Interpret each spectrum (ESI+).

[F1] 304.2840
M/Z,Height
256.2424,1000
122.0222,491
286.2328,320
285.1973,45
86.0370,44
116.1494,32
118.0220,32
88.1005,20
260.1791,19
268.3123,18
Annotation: Best ion formula, uncertain: C17H38NO3+. This scan alone may not settle the call. Some main peaks are unassigned, so the spectrum may be mixed. Eluted at 6.2 min.

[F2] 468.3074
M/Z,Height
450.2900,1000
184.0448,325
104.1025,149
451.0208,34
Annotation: Best ion formula, uncertain: C22H47NO7P+. Eluted at 6.2 min.

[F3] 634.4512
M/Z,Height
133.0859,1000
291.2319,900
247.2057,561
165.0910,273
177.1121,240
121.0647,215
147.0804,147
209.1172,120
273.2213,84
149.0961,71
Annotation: [M+NH4]+ of C33H60O10; best candidate, uncertain: Nonoxynol-9, CCCCCCCCCc1ccc(OCCOCCOCCOCCOCCOCCOCCOCCOCCO)cc1. Likely class: Phenol ethers. Estimated probability 0.53. Eluted at 6.4 min.
Ranked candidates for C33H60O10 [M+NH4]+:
  Nonoxynol-9, CCCCCCCCCc1ccc(OCCOCCOCCOCCOCCOCCOCCOCCOCCO)cc1, p=0.53
  CCC(C)CCC(CC)c1ccc(OCCOCCOCCOCCOCCOCCOCCOCCOCCO)cc1, p=0.07
  CCC(C)CC(C)(CC)c1ccc(OCCOCCOCCOCCOCCOCCOCCOCCOCCO)cc1, p=0.06
  CCCCCCC(C)(C)c1ccc(OCCOCCOCCOCCOCCOCCOCCOCCOCCO)cc1, p=0.05
  not listed, p=0.29

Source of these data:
Sample origin: Homo sapiens
Preparation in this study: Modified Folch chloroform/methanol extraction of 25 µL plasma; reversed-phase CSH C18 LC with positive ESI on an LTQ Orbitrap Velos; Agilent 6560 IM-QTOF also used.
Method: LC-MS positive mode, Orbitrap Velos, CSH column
Extract: modified Folch chloroform/methanol
Material: plasma
Dataset: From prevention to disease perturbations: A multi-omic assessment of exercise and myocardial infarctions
